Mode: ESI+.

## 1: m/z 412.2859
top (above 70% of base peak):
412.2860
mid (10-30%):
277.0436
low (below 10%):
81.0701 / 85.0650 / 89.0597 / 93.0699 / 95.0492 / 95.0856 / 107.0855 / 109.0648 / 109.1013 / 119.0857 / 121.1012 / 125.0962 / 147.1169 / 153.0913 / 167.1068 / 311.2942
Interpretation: By mass alone: 167.1068 C10H15O2+, 153.0913 C9H13O2+, 147.1169 C11H15+, 125.0962 C8H13O+, 119.0857 C9H11+, 109.1013 C8H13+, 109.0648 C7H9O+, 107.0855 C8H11+, 95.0856 C7H11+, 95.0492 C6H7O+, 93.0699 C7H9+, 89.0597 C4H9O2+, 85.0650 C5H9O+, 81.0701 C6H9+. Retention 10.5 min.

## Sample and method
Source given for the study: environmental samples
Acquired on: Q Exactive
Study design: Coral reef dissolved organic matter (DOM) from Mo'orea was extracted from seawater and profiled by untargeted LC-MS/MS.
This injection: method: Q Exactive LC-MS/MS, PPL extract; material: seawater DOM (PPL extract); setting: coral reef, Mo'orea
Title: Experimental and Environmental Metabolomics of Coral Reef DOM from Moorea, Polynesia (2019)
